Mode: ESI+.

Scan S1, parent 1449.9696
very strong (>60%):
274.969 [C3H10NaO9P2+]
strong (25-60%):
575.503, 601.519
medium (5-25%):
256.958 [C3H8NaO8P2+], 576.506, 602.522
weak (<5%):
93.069, 95.085 [C7H11+], 97.101, 107.085, 109.101, 111.117, 121.101, 123.117, 135.117, 137.132, 149.132, 163.148, 176.992 [C3H7NaO5P+], 195.003, 237.221, 247.242, 263.237, 265.253 [C18H33O+], 275.972, 573.487, 574.493, 585.219, 595.240, 603.533, 604.538, 611.235, 849.465, 875.481
Which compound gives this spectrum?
Tentative composition C79H144NaO17P2+. Confidence 0.64. Elutes at 3956 s.

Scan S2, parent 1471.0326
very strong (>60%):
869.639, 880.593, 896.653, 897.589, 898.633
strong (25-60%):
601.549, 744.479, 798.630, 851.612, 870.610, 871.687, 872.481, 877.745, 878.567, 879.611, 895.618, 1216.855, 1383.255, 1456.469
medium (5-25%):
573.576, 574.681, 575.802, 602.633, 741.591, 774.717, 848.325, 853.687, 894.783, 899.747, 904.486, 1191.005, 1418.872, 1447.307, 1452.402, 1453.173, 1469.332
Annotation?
Tentative composition C81H150NO17P2+. This scan alone may not settle the call. Some main peaks are unassigned, so the spectrum may be mixed. Elutes at 3959 s.

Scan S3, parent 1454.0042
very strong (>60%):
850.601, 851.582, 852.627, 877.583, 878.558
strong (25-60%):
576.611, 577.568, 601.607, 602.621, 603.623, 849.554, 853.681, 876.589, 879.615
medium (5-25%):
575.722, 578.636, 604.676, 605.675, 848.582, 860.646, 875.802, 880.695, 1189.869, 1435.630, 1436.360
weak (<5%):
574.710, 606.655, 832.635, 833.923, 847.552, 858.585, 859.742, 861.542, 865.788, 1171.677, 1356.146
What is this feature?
Tentative composition C81H147O17P2+. This ion alone may not settle the call. Some main peaks are unassigned, so the spectrum may be mixed. Elutes at 3964 s.

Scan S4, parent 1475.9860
very strong (>60%):
274.969 [C3H10NaO9P2+], 601.519
medium (5-25%):
95.085 [C7H11+], 256.959 [C3H8NaO8P2+], 603.533
weak (<5%):
95.985, 97.101, 109.101, 121.101, 135.117, 140.147, 149.133, 163.148, 175.150, 176.992 [C3H7NaO5P+], 195.002, 236.254, 247.238, 258.291, 263.237, 265.254, 320.350, 501.729, 575.506, 595.233, 599.500, 611.234, 627.530, 719.803, 874.176, 875.478, 997.379, 1050.195, 1209.893, 1253.567, 1307.176
What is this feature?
Tentative composition C81H146NaO17P2+. Class: Glycerophospholipids. Confidence 0.71. Elutes at 3964 s.

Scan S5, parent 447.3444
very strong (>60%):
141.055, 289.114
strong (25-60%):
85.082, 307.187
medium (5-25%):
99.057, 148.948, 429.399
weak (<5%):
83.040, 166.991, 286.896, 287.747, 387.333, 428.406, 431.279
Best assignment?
Tentative composition C28H47O4+. Some main peaks are unassigned, so the spectrum may be mixed. Elutes at 3966 s.

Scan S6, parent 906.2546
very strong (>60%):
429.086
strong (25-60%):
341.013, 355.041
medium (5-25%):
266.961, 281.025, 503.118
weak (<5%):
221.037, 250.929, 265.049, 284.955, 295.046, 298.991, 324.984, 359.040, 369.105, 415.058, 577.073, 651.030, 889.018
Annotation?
Reads as siloxane background ion. This scan alone may not settle the call. Confidence 0.93. Elutes at 3981 s.

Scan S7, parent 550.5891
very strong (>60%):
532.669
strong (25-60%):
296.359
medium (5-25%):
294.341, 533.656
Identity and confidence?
The ion is C37H76NO+. This scan alone may not settle the call. Elutes at 3988 s.

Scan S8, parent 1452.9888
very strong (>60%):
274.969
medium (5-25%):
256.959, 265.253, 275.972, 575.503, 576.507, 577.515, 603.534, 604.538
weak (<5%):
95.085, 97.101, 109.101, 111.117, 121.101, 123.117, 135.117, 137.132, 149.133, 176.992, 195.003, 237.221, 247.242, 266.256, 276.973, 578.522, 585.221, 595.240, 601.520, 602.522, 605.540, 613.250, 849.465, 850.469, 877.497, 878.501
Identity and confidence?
Tentatively the lipid CL 70:4 (C79H146O17P2, [M+Na]+). What was isolated is the M+1 isotope of that ion. Confidence 0.54. Elutes at 3995 s.

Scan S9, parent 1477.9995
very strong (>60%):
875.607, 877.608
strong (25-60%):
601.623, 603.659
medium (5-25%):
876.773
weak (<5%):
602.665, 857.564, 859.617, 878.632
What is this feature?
Tentative composition C81H148NaO17P2+. This scan alone may not settle the call. Some main peaks are unassigned, so the spectrum may be mixed. Elutes at 4005 s.

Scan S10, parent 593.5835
very strong (>60%):
95.085 [C7H11+], 593.585 [precursor]
strong (25-60%):
97.101 [C7H13+], 109.101 [C8H13+], 123.117 [C9H15+], 239.237 [C16H31O+], 297.278 [C19H37O2+]
medium (5-25%):
99.116 [C7H15+], 111.116 [C8H15+], 113.132 [C8H17+], 125.132 [C9H17+], 127.148 [C9H19+], 137.132 [C10H17+], 141.164 [C10H21+], 151.148 [C11H19+], 155.180 [C11H23+], 165.163 [C12H21+], 221.226 [C16H29+], 257.247 [C16H33O2+], 267.267 [C18H35O+], 295.300 [C20H39O+], 310.310, 325.307, 353.342 [C23H45O2+], 565.608, 576.605
weak (<5%):
96.088, 179.179 [C13H23+], 240.240, 285.278, 298.283, 311.313, 319.338, 323.328, 354.368, 399.999
Which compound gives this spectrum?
Tentative composition C39H77O3+. This scan alone may not settle the call. Confidence 0.71. Elutes at 4009 s.

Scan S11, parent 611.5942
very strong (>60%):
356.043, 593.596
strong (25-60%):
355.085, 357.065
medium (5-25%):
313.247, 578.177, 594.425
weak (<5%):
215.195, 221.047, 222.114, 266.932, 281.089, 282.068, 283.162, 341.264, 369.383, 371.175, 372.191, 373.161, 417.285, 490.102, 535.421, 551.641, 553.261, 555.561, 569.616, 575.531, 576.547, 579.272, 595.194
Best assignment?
Tentative composition C39H79O4+. Some main peaks are unassigned, so the spectrum may be mixed. Elutes at 4010 s.

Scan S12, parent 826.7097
very strong (>60%):
551.574 [C37H75O2+]
strong (25-60%):
553.446 [C33H61O6+]
medium (5-25%):
525.436, 767.669, 808.981, 809.678
weak (<5%):
183.995, 441.350, 581.618, 627.578, 767.003, 807.806
Which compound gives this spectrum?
Tentative composition C49H96NO8+. Elutes at 4015 s.

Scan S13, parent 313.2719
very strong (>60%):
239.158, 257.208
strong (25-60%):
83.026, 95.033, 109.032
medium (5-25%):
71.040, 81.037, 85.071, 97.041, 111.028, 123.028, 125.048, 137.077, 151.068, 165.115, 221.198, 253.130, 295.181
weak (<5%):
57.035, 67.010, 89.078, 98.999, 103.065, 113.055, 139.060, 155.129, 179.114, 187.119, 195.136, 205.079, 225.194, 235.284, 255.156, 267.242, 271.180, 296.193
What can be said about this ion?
Tentative composition C19H37O3+. This scan alone may not settle the call. Some main peaks are unassigned, so the spectrum may be mixed. Elutes at 4016 s.

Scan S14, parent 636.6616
very strong (>60%):
268.299 [C18H38N+]
strong (25-60%):
368.388 [C24H50NO+], 618.653 [C42H84NO+ (loss of H2O)]
medium (5-25%):
286.310 [C18H40NO+], 296.331 [C20H42N+]
weak (<5%):
97.101, 111.117, 340.357, 636.663 [precursor]
Identity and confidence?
[M+H]+ of C42H85NO2; a weak lead is N-[(2S,3R)-3-hydroxyoctadecan-2-yl]tetracosanamide, CCCCCCCCCCCCCCCCCCCCCCCC(=O)NC(C)C(O)CCCCCCCCCCCCCCC or something close to it. Confidence 0.53. Elutes at 4016 s.
Possible structures for C42H85NO2 [M+H]+ (probability): 0.53 N-[(2S,3R)-3-hydroxyoctadecan-2-yl]tetracosanamide, CCCCCCCCCCCCCCCCCCCCCCCC(=O)NC(C)C(O)CCCCCCCCCCCCCCC; 0.05 N-(1-hydroxyoctadecan-2-yl)tetracosanamide, CCCCCCCCCCCCCCCCCCCCCCCC(=O)NC(CO)CCCCCCCCCCCCCCCC; 0.42 none of these

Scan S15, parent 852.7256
very strong (>60%):
577.629 [C40H81O+]
strong (25-60%):
553.538, 579.544, 793.711
medium (5-25%):
835.744
weak (<5%):
441.385, 578.680, 792.869, 835.050
Best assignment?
Tentative composition C51H98NO8+. This scan alone may not settle the call. Confidence 0.90. Elutes at 4018 s.

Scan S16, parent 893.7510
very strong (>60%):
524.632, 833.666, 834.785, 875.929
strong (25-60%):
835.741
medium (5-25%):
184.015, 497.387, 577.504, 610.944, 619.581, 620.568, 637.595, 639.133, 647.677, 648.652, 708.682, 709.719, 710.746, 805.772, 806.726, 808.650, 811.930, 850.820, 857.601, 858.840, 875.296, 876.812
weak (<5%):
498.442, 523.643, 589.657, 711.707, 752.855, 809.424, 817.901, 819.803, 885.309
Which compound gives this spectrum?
Tentative composition C53H101N2O8+. This ion alone may not settle the call. Elutes at 4019 s.

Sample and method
Source: Homo sapiens
Acquired on: LTQ Orbitrap Velos
Preparation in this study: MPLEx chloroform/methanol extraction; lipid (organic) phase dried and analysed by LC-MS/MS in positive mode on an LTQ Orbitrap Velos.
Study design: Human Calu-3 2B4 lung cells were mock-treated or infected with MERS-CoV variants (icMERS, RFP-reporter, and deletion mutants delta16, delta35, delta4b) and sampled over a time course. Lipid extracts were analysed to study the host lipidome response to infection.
Treatment: MERS-CoV expressing RFP infection
Material: Calu-3 2B4 cells
Time: 0 hours
Method: lipidomics, positive mode
Study: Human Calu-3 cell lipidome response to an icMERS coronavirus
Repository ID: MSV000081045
